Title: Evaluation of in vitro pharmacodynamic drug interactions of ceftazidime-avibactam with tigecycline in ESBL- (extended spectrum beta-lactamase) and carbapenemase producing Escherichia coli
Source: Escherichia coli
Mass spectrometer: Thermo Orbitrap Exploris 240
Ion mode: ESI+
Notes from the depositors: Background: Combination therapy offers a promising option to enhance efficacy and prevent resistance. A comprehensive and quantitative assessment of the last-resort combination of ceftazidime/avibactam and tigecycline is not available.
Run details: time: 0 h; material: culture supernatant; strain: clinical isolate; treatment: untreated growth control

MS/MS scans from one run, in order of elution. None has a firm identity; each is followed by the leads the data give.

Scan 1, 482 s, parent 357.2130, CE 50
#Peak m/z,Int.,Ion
69.0698,5,C5H9+
70.0650,48,C4H8N+
72.0807,13,C4H10N+
84.0445,7,C4H6NO+
84.0807,100,C5H10N+
85.0397,21,C3H5N2O+
86.0965,14,C5H12N+
96.0808,10,C6H10N+
113.0350,5,C4H5N2O2+
113.1072,19,C6H13N2+
129.1022,30,C6H13N2O+
130.0862,24,C6H12NO2+
141.1022,51,C7H13N2O+
147.1130,22,C6H15N2O2+
183.1131,8,C9H15N2O2+
183.1488,6,C10H19N2O+
211.1075,28,C10H15N2O3+
357.2137,13,C16H29N4O5+ (precursor)
Call: Likely formula C16H28N4O5 ([M+H]+, ion C16H29N4O5+). Confidence 0.73.
Structure candidates for C16H28N4O5 [M+H]+, most likely first: PyroGlu-Val-Lys, CC(C)C(NC(=O)C1CCC(=O)N1)C(=O)NC(CCCCN)C(=O)O (0.26) | something else (0.74)

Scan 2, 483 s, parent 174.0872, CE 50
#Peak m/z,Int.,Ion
41.0386,11,C3H5+
42.0337,9,C2H4N+
43.0542,6,C3H7+
54.0338,7,C3H4N+
56.0494,9,C3H6N+
57.0336,17,C3H5O+
60.0557,16,
69.0337,7,C4H5O+
70.0650,100,C4H8N+
71.0492,25,C4H7O+
72.0808,10,C4H10N+
82.0841,5,
86.0600,9,C4H8NO+
96.0446,6,C5H6NO+
114.0549,81,C5H8NO2+
117.0671,5,
174.0885,9,C6H12N3O3+ (precursor)
Call: Likely formula C6H11N3O3 ([M+H]+, ion C6H12N3O3+). Class: Carboxylic acids and derivatives. Confidence 0.85.
Structure candidates for C6H11N3O3 [M+H]+, most likely first: 2-oxoarginine, N=C(N)NCCCC(=O)C(=O)O (0.48) | 5-(hydrazinylmethylideneamino)-2-oxopentanoic acid, NN=CNCCCC(=O)C(=O)O (0.04) | something else (0.48)

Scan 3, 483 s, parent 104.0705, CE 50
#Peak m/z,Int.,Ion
56.0494,98,C3H6N+
58.0650,44,C3H8N+
61.0105,100,
69.0334,5,C4H5O+
86.0603,10,C4H8NO+
87.0442,14,C4H7O2+
104.0704,6,C4H10NO2+ (precursor)
Call: Likely formula C4H9NO2 ([M+H]+, ion C4H10NO2+). Confidence 0.86.
Structure candidates for C4H9NO2 [M+H]+, most likely first: (3-aminooxetan-3-yl)methanol, NC1(CO)COC1 (0.11) | something else (0.89)

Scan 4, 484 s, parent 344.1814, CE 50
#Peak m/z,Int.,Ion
69.0700,3,
70.0650,100,C4H8N+
72.0805,11,C4H10N+
84.0440,5,C4H6NO+
86.0964,18,C5H12N+
99.0916,6,C5H11N2+
102.0555,4,C4H8NO2+
127.0858,10,C6H11N2O+
169.1328,11,C9H17N2O+
197.0922,7,C9H13N2O3+
199.1077,4,C9H15N2O3+
Call: [M+H]+ of C15H25N3O6; probably Pro-Val-Glu, CC(C)C(NC(=O)C1CCCN1)C(=O)NC(CCC(=O)O)C(=O)O or a near isomer. Confidence 0.71.
Structure candidates for C15H25N3O6 [M+H]+, most likely first: Pro-Val-Glu, CC(C)C(NC(=O)C1CCCN1)C(=O)NC(CCC(=O)O)C(=O)O (0.71) | something else (0.29)

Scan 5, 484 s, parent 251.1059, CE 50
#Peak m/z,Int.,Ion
56.0494,100,C3H6N+
57.0335,4,C3H5O+
61.0106,61,C2H5S+
74.0600,78,C3H8NO+
82.0526,6,
84.0445,8,C4H6NO+
86.0966,8,C5H12N+
95.0601,5,C5H7N2+
102.0547,4,C4H8NO2+
104.0529,60,C4H10NS+
110.0713,65,
120.0654,4,
133.0321,11,C5H9O2S+
150.0585,16,C5H12NO2S+
166.0614,9,
178.1339,8,
223.1567,5,
Call: [M+H]+ of C9H18N2O4S; probably Thr-Met, CSCCC(NC(=O)C(N)C(C)O)C(=O)O or a near isomer. Class: Carboxylic acids and derivatives. Confidence 0.75.
Structure candidates for C9H18N2O4S [M+H]+, most likely first: Thr-Met, CSCCC(NC(=O)C(N)C(C)O)C(=O)O (0.75) | something else (0.25)

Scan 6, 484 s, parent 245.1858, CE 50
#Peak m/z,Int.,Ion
58.0651,5,C3H8N+
69.0698,8,C5H9+
70.0650,16,C4H8N+
74.0237,3,
84.0442,17,C4H6NO+
86.0964,100,C5H12N+
88.0395,4,
98.0601,6,C5H8NO+
134.0454,4,
Call: [M+H]+ of C12H24N2O3; a weak lead is H-Leu-Ile-OH, CCC(C)C(NC(=O)C(N)CC(C)C)C(=O)O or something close to it. Class: Carboxylic acids and derivatives. Confidence 0.56.

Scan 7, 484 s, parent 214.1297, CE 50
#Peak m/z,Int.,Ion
70.0650,100,C4H8N+
71.0684,54,
84.0443,21,C4H6NO+
85.0480,12,
130.0501,10,
149.1771,10,
155.0804,14,C5H9N5O+•
168.0813,17,
214.1274,16,C8H16N5O2+ (precursor)
Call: Best ion formula, uncertain: C8H16N5O2+. Confidence 0.57. The spectrum may be mixed.
Structure candidates for C8H15N5O2 [M+H]+, most likely first: 2-[3-[(2S)-3,6-dioxopiperazin-2-yl]propyl]guanidine, NC(N)=NCCCC1NC(=O)CNC1=O (0.13) | something else (0.87)

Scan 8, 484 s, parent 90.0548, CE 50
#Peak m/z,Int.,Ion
44.0494,100,C2H6N+
72.0810,7,
Call: Likely formula C3H7NO2 ([M+H]+, ion C3H8NO2+). Confidence 0.83.
Structure candidates for C3H7NO2 [M+H]+, most likely first: Alanine, CC(N)C(=O)O (0.34) | beta-Alanine, NCCC(=O)O (0.03) | something else (0.63)

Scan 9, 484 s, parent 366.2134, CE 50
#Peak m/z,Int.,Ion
56.0491,4,
70.0650,43,C4H8N+
74.0600,3,
83.0603,5,C4H7N2+
93.0447,4,
95.0605,8,C5H7N2+
110.0712,100,C5H8N3+
138.0664,3,
156.0765,7,C6H10N3O2+
162.1027,7,C9H12N3+
166.0608,11,C7H8N3O2+
173.1290,6,C8H17N2O2+
178.1337,7,C10H16N3+
207.1252,3,
223.1559,10,C11H19N4O+
235.1181,12,C11H15N4O2+
251.1515,9,
269.1601,8,C12H21N4O3+
Call: [M+H]+ of C17H27N5O4; a weak lead is CCC(C)C(NC(=O)C(Cc1cnc[nH]1)NC(=O)C1CCCN1)C(=O)O or something close to it. Class: Carboxylic acids and derivatives. Confidence 0.51.
Structure candidates for C17H27N5O4 [M+H]+, most likely first: CC(C)CC(NC(=O)C(Cc1cnc[nH]1)NC(=O)C1CCCN1)C(=O)O (0.29) | CCC(C)C(NC(=O)C(Cc1cnc[nH]1)NC(=O)C1CCCN1)C(=O)O (0.14) | something else (0.57)

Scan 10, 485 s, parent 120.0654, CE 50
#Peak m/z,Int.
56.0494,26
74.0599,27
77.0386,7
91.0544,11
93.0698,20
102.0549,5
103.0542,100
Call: Composition C4H10NO3+; not identified further. The spectrum may be mixed.

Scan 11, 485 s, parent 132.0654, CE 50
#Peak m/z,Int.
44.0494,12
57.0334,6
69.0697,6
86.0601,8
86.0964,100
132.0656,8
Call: Composition C5H10NO3+; not identified further. Much of the strong signal is not assigned to this ion. The spectrum may be mixed.

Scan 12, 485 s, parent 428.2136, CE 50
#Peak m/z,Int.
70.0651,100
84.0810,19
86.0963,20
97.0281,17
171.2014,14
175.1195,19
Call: Small ions: 97.0281 C5H5O2+, 86.0963 C5H12N+, 84.0810 C5H10N+, 70.0651 C4H8N+. No confident formula. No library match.

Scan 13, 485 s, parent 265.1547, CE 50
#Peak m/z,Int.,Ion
55.0544,11,C4H7+
56.0495,13,C3H6N+
70.0652,5,C4H8N+
72.0807,67,C4H10N+
74.0237,3,
74.0600,13,C3H8NO+
99.0917,8,C5H11N2+
103.0547,9,C8H7+
120.0807,100,C8H10N+
127.0866,6,C6H11N2O+
153.8514,3,
155.1179,4,C8H15N2O+
201.1240,12,C9H17N2O3+
Call: [M+H]+ of C14H20N2O3; probably Phenylalanylvaline, CC(C)C(NC(=O)C(N)Cc1ccccc1)C(=O)O or a near isomer. Class: Carboxylic acids and derivatives. Confidence 0.75.
Structure candidates for C14H20N2O3 [M+H]+, most likely first: Phenylalanylvaline, CC(C)C(NC(=O)C(N)Cc1ccccc1)C(=O)O (0.75) | something else (0.25)

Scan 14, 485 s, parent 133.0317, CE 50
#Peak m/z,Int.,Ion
41.0384,4,C3H5+
44.0495,5,
44.9793,32,CHS+
45.0528,6,
53.0386,9,C4H5+
57.0336,10,C3H5O+
58.9950,12,C2H3S+
61.0106,92,C2H5S+
74.9898,9,C2H3OS+
77.0056,7,C2H5OS+
85.0113,4,
85.0284,13,C4H5O2+
86.0965,10,
87.0262,100,C4H7S+
87.0933,7,
87.0997,46,
105.0005,8,C3H5O2S+
133.0317,24,C5H9O2S+ (precursor)
Call: Likely formula C5H8O2S ([M+H]+, ion C5H9O2S+). Confidence 0.73.
Structure candidates for C5H8O2S [M+H]+, most likely first: 3-methylsulfanyloxolan-2-one, CSC1CCOC1=O (0.19) | something else (0.81)

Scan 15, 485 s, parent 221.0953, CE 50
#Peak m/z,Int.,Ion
56.0493,82,C3H6N+
58.0655,13,C3H8N+
61.0107,34,C2H5S+
72.0808,28,C4H10N+
73.0844,17,
74.0601,100,C3H8NO+
75.0634,23,
76.0644,20,
86.0967,45,C5H12N+
87.0998,21,
104.0530,38,C4H10NS+
130.0649,83,
132.0445,56,
133.0322,23,C5H9O2S+
150.0584,40,C5H12NO2S+
157.0758,22,
158.0597,68,
175.0868,71,
Call: [M+H]+ of C8H16N2O3S; a weak lead is Alanyl-methionine, CSCCC(NC(=O)C(C)N)C(=O)O or something close to it. Confidence 0.51.
Structure candidates for C8H16N2O3S [M+H]+, most likely first: Alanyl-methionine, CSCCC(NC(=O)C(C)N)C(=O)O (0.51) | something else (0.49)

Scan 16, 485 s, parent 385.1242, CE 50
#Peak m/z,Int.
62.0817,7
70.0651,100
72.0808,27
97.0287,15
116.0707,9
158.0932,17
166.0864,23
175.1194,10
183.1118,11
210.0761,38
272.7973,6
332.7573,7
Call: Candidate ion formulas, none certain: C16H21N2O9+ 0.61. If right, neutral C16H20N2O9, [M+H]+. Under C16H21N2O9+: assigned ions: 210.0761 C10H12NO4+, 183.1118 C9H15N2O2+, 166.0864 C9H12NO2+, 116.0707 C5H10NO2+, 97.0287 C5H5O2+, 72.0808 C4H10N+, 70.0651 C4H8N+. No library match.

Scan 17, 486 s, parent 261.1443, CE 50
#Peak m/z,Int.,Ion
84.0444,11,C4H6NO+
86.0964,100,C5H12N+
102.0549,5,C4H8NO2+
130.0499,4,C5H8NO3+
148.0604,11,C5H10NO4+
Call: [M+H]+ of C11H20N2O5; probably Leu-Glu, CC(C)CC(N)C(=O)NC(CCC(=O)O)C(=O)O or a near isomer. Class: Carboxylic acids and derivatives. Confidence 0.88.
Structure candidates for C11H20N2O5 [M+H]+, most likely first: Leu-Glu, CC(C)CC(N)C(=O)NC(CCC(=O)O)C(=O)O (0.88) | something else (0.12)

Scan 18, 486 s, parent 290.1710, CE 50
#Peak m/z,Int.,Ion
67.0069,27,
70.0650,23,C4H8N+
72.0808,88,C4H10N+
74.0601,54,C3H8NO+
86.0967,36,C5H12N+
110.0446,22,C2H8NO4+
128.1065,42,C7H14NO+
131.0946,23,
173.1285,100,C8H17N2O2+
Call: [M+H]+ of C12H23N3O5; a weak lead is Thr-Val-Ala, CC(NC(=O)C(NC(=O)C(N)C(C)O)C(C)C)C(=O)O or something close to it. Confidence 0.57.
Structure candidates for C12H23N3O5 [M+H]+, most likely first: Thr-Val-Ala, CC(NC(=O)C(NC(=O)C(N)C(C)O)C(C)C)C(=O)O (0.57) | something else (0.43)

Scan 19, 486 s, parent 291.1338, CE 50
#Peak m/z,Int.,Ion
70.0651,19,C4H8N+
98.0600,36,C5H8NO+
98.0964,100,C6H12N+
126.0552,8,C6H8NO2+
Call: Likely formula C15H18N2O4 ([M+H]+, ion C15H19N2O4+). Confidence 0.88. The spectrum may be mixed.

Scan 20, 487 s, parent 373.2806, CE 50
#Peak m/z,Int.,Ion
53.8956,5,
70.0651,13,C4H8N+
84.0806,100,C5H10N+
86.0963,26,C5H12N+
101.1075,5,C5H13N2+
129.1022,41,C6H13N2O+
176.9571,5,
197.1653,6,C11H21N2O+
244.1960,5,
Call: [M+H]+ of C18H36N4O4; a weak lead is Leu-Lys-Leu, CC(C)CC(N)C(=O)NC(CCCCN)C(=O)NC(CC(C)C)C(=O)O or something close to it. Class: Polypeptides. Confidence 0.52.

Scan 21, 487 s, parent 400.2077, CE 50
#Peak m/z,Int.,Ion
56.0494,12,C3H6N+
70.0652,32,C4H8N+
82.0654,17,C5H8N+
84.0806,100,C5H10N+
86.0966,35,C5H12N+
96.0444,18,C5H6NO+
97.0284,20,C5H5O2+
110.0712,18,C5H8N3+
130.0860,17,C6H12NO2+
182.1183,30,C10H16NO2+
207.1136,15,C11H15N2O2+
225.1239,16,C11H17N2O3+
243.1358,13,
Call: Best ion formula, uncertain: C18H30N3O7+. This ion alone may not settle the call. Confidence 0.85.

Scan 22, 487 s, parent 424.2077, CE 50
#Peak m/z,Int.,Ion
77.0401,5,
84.0445,17,C4H6NO+
86.0962,22,C5H12N+
91.0541,22,C7H7+
102.0552,8,C4H8NO2+
119.0493,14,C8H7O+
132.1024,9,C6H14NO2+
136.0756,100,C8H10NO+
197.1279,8,C10H17N2O2+
243.1329,7,C11H19N2O4+
265.1183,16,C13H17N2O4+
Call: [M+H]+ of C20H29N3O7; a weak lead is Tyr-Ile-Glu, CCC(C)C(NC(=O)C(N)Cc1ccc(O)cc1)C(=O)NC(CCC(=O)O)C(=O)O or something close to it. Class: Polypeptides. Confidence 0.52.
Structure candidates for C20H29N3O7 [M+H]+, most likely first: Tyr-Leu-Glu, CC(C)CC(NC(=O)C(N)Cc1ccc(O)cc1)C(=O)NC(CCC(=O)O)C(=O)O (0.30) | Tyr-Ile-Glu, CCC(C)C(NC(=O)C(N)Cc1ccc(O)cc1)C(=O)NC(CCC(=O)O)C(=O)O (0.05) | Tyr-Glu-Leu, CC(C)CC(NC(=O)C(CCC(=O)O)NC(=O)C(N)Cc1ccc(O)cc1)C(=O)O (0.03) | something else (0.62)

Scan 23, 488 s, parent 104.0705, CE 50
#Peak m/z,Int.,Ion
43.0177,4,
56.0494,93,C3H6N+
58.0650,24,C3H8N+
61.0105,100,
69.0336,5,C4H5O+
86.0601,11,C4H8NO+
87.0443,9,C4H7O2+
104.0708,5,C4H10NO2+ (precursor)
Call: Likely formula C4H9NO2 ([M+H]+, ion C4H10NO2+). Confidence 0.86.
Structure candidates for C4H9NO2 [M+H]+, most likely first: (3-aminooxetan-3-yl)methanol, NC1(CO)COC1 (0.11) | something else (0.89)

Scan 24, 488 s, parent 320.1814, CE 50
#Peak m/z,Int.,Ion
60.0444,35,C2H6NO+
69.0699,17,C5H9+
74.0604,15,C3H8NO+
86.0963,100,C5H12N+
128.1070,13,C7H14NO+
163.0831,14,
173.1286,83,C8H17N2O2+
Call: Likely formula C13H25N3O6 ([M+H]+, ion C13H26N3O6+). Class: Polypeptides. Confidence 0.97.
Structure candidates for C13H25N3O6 [M+H]+, most likely first: Ser-Ile-Thr, CCC(C)C(NC(=O)C(N)CO)C(=O)NC(C(=O)O)C(C)O (0.30) | Ser-Leu-Thr, CC(C)CC(NC(=O)C(N)CO)C(=O)NC(C(=O)O)C(C)O (0.07) | something else (0.63)

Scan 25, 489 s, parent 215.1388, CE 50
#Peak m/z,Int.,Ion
70.0650,100,C4H8N+
72.0807,3,
84.0443,3,
86.0964,4,
116.0707,3,
215.1389,3,C10H19N2O3+ (precursor)
Call: [M+H]+ of C10H18N2O3; probably H-Pro-Val-OH, CC(C)C(NC(=O)C1CCCN1)C(=O)O or a near isomer. Class: Carboxylic acids and derivatives. Confidence 0.78.
Structure candidates for C10H18N2O3 [M+H]+, most likely first: H-Pro-Val-OH, CC(C)C(NC(=O)C1CCCN1)C(=O)O (0.78) | something else (0.22)
